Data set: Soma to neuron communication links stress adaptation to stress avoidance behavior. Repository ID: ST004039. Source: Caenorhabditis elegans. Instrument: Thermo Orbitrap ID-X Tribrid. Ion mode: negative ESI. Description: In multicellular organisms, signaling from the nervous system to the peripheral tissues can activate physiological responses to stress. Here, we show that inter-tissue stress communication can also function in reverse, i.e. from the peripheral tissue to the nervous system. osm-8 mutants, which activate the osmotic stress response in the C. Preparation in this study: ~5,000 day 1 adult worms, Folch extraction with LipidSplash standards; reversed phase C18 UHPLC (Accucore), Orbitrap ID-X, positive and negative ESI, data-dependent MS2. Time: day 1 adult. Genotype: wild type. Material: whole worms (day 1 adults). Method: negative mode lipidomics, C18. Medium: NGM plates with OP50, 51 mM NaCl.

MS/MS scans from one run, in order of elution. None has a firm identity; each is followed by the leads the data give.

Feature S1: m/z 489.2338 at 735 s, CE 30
#1 m/z:59.0139; y:100; assignment:C2H3O2-
#2 m/z:87.0085; y:68; assignment:C3H3O3-
#3 m/z:99.0458; y:48; assignment:C5H7O2-
Call: Ion formula probably C23H37O11-. Another ion of the same compound would help confirm this. Estimated probability 0.80. The spectrum may be mixed.

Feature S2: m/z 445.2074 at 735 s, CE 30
#1 m/z:57.0344; y:22; assignment:C3H5O-
#2 m/z:59.0137; y:100; assignment:C2H3O2-
#3 m/z:97.0660; y:21; assignment:C6H9O-
#4 m/z:316.2114; y:19
Call: Ion formula probably C21H33O10-. Estimated probability 0.64. The spectrum may be mixed.

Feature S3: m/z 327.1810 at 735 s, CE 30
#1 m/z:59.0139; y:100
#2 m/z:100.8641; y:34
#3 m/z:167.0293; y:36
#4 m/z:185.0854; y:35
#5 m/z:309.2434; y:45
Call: Ion formula probably C17H27O6-. This scan alone may not settle the call. The spectrum may be mixed.

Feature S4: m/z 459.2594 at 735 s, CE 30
#1 m/z:59.0138; y:100; assignment:C2H3O2-
#2 m/z:73.0294; y:23; assignment:C3H5O2-
#3 m/z:99.0456; y:25; assignment:C5H7O2-
#4 m/z:113.0609; y:20; assignment:C6H9O2-
#5 m/z:181.8246; y:17
Call: Ion formula probably C23H39O9-. Estimated probability 0.58. The spectrum may be mixed.

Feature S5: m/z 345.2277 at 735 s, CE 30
#1 m/z:59.0138; y:100; assignment:C2H3O2-
#2 m/z:79.0682; y:12
#3 m/z:79.0742; y:13
#4 m/z:87.0085; y:21; assignment:C3H3O3-
#5 m/z:97.0658; y:13; assignment:C6H9O-
#6 m/z:99.0458; y:15; assignment:C5H7O2-
#7 m/z:113.0608; y:17; assignment:C6H9O2-
Call: Ion formula probably C18H33O6-. Estimated probability 0.85. The spectrum may be mixed.

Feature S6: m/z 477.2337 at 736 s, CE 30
#1 m/z:54.9507; y:15
#2 m/z:57.0346; y:27; assignment:C3H5O-
#3 m/z:59.0138; y:100; assignment:C2H3O2-
#4 m/z:67.9505; y:15
#5 m/z:73.9460; y:15
#6 m/z:93.0412; y:17
#7 m/z:113.0608; y:26; assignment:C6H9O2-
#8 m/z:209.0030; y:16
#9 m/z:267.8389; y:14
#10 m/z:286.9012; y:15
Call: Ion formula C22H37O11-; adduct and structure open. This scan alone may not settle the call. Estimated probability 0.94. The spectrum may be mixed.

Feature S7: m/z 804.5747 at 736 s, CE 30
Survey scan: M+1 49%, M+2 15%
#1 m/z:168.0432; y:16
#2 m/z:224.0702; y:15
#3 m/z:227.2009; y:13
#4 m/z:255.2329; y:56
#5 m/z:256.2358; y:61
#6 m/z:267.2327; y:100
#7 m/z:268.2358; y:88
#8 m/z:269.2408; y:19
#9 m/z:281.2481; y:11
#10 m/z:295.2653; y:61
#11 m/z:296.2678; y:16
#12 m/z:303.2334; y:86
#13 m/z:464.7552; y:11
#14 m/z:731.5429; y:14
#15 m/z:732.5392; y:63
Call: Likely formula C42H82NO8P ([M+HCOO]-, ion C43H83NO10P-).

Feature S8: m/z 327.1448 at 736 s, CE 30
#1 m/z:59.0139; y:100; assignment:C2H3O2-
#2 m/z:113.0609; y:43; assignment:C6H9O2-
#3 m/z:230.8707; y:28
#4 m/z:309.2416; y:39
Call: Ion formula probably C16H23O7-. Estimated probability 0.78. The spectrum may be mixed.
